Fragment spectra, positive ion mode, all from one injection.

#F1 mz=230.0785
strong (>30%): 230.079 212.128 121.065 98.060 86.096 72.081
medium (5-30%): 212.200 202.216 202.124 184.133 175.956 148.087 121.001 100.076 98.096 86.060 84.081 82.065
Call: Ion formula probably C11H13NNaO3+. This ion alone may not settle the call. RT = 2.3 min

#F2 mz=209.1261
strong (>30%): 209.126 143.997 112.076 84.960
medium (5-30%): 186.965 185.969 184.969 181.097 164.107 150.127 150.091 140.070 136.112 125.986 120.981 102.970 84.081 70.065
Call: The ion is C9H18N2NaO2+. This ion alone may not settle the call. Some main peaks are unassigned, so the spectrum may be mixed. RT = 2.3 min

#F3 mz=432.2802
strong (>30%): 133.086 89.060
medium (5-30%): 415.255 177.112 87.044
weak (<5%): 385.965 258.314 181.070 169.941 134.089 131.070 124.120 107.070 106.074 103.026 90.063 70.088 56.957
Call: [M+NH4]+ of C18H38O10, probably Nonaethylene glycol, OCCOCCOCCOCCOCCOCCOCCOCCOCCO. RT = 2.3 min.
Assigned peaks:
- 87.044 C4H7O2+
- 89.060 C4H9O2+
- 133.086 C6H13O3+
- 177.112 C8H17O4+
- 415.255 C18H39O10+ loss of NH3
Possible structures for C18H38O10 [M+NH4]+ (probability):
- Nonaethylene glycol, OCCOCCOCCOCCOCCOCCOCCOCCOCCO 87%
- other 13%

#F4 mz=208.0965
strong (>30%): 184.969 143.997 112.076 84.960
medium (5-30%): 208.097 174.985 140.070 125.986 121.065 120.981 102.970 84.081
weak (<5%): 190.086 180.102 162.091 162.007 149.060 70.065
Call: The ion is C11H14NO3+. This scan alone may not settle the call. Some main peaks are unassigned, so the spectrum may be mixed. RT = 2.3 min

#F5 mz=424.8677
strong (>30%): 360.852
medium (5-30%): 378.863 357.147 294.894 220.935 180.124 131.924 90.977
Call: Reads as inorganic or metal-containing ion. RT = 2.3 min

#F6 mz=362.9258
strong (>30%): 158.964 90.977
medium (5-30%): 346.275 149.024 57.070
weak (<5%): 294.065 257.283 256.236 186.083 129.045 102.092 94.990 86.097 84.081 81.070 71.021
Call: Probably not a sample metabolite as such: salt cluster ion, C5H5O10Na6+. RT = 2.4 min

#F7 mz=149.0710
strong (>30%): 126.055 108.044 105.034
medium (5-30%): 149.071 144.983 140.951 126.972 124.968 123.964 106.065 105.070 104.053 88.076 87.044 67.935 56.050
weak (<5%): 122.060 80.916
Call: Ion formula probably C8H9N2O+. This spectrum alone may not be enough to confirm it. RT = 2.4 min

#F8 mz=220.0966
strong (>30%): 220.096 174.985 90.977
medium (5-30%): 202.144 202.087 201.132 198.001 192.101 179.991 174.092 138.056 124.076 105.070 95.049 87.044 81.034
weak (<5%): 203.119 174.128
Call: The ion is C12H14NO3+. This ion alone may not settle the call. Some main peaks are unassigned, so the spectrum may be mixed. RT = 2.4 min

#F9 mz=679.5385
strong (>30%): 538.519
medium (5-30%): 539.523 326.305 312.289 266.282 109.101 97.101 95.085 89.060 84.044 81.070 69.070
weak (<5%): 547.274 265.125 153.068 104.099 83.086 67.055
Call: A weak lead: PE-Cer 34:0;O3, C36H75N2O7P, [M+H]+. RT = 2.4 min.
Assigned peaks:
- 67.055 C5H7+
- 69.070 C5H9+
- 81.070 C6H9+
- 83.086 C6H11+
- 84.044 C4H6NO+
- 95.085 C7H11+
- 97.101 C7H13+
- 109.101 C8H13+
- 312.289 C19H38NO2+
- 326.305 C20H40NO2+
- 538.519 C34H68NO3+

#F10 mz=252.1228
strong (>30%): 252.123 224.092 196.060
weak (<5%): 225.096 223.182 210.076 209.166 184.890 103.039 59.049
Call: Tentatively CCOC(=O)c1cc(C(=O)OCC)c(C)nc1C (C13H17NO4, [M+H]+). Likely class: Pyridines and derivatives. RT = 2.4 min.
Assigned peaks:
- 103.039 C4H7O3+
- 196.060 C9H10NO4+ loss of C4H8
- 210.076 C10H12NO4+ loss of C3H6
- 224.092 C11H14NO4+ loss of C2H4
- 252.123 C13H18NO4+ precursor
Possible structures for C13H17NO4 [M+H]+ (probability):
- CCOC(=O)c1cc(C(=O)OCC)c(C)nc1C 55%
- other 45%

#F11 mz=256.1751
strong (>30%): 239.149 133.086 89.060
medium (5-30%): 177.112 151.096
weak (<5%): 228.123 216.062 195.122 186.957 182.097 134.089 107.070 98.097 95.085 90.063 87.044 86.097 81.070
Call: Likely pentaethylene glycol, OCCOCCOCCOCCOCCO or a close isomer (C10H22O6, [M+NH4]+). Likely class: Organooxygen compounds. RT = 2.4 min.
Assigned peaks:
- 89.060 C4H9O2+
- 107.070 C4H11O3+
- 133.086 C6H13O3+
- 151.096 C6H15O4+
- 177.112 C8H17O4+ loss of C2H9NO2
- 239.149 C10H23O6+ loss of NH3
Possible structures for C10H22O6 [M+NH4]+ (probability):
- pentaethylene glycol, OCCOCCOCCOCCOCCO 45%
- other 55%

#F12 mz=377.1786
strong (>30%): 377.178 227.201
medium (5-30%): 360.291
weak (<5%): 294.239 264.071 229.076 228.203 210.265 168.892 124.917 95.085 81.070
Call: Ion C15H30NaO9+, likely [M+Na]+ of C15H30O9; structure open. This scan alone may not settle the call. RT = 2.4 min.
Assigned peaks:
- 81.070 C6H9+
- 95.085 C7H11+
- 377.178 C15H30NaO9+ precursor

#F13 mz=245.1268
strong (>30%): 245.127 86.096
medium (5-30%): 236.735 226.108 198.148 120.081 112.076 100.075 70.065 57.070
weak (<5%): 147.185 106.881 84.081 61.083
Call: Small ions: 120.081 C8H10N+, 112.076 C6H10NO+, 100.075 C5H10NO+, 86.096 C5H12N+, 70.065 C4H8N+, 57.070 C4H9+. Often a marker: 120.081 (phenylalanine immonium), 86.096 (leucine or isoleucine immonium), 70.065 (proline immonium); isomers are possible. RT = 2.4 min

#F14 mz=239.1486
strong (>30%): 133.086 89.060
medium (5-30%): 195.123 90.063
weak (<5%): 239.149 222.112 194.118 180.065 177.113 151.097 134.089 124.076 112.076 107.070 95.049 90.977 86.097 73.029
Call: Likely pentaethylene glycol, OCCOCCOCCOCCOCCO or a close isomer (C10H22O6, [M+H]+). Likely class: Organooxygen compounds. RT = 2.4 min.
Assigned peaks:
- 89.060 C4H9O2+
- 133.086 C6H13O3+
- 195.123 C8H19O5+ loss of C2H4O
- 239.149 C10H23O6+ precursor
Possible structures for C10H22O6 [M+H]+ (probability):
- pentaethylene glycol, OCCOCCOCCOCCOCCO 44%
- other 56%

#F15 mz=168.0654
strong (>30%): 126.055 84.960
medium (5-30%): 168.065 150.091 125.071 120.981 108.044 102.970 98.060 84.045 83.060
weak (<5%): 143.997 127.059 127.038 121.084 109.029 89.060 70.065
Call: The ion is C8H10NO3+. RT = 2.4 min

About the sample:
Instrument: Q Exactive
Study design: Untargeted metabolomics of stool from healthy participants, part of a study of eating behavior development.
Run type: blank
Method: C18 RP-UHPLC, Q Exactive, positive mode
Data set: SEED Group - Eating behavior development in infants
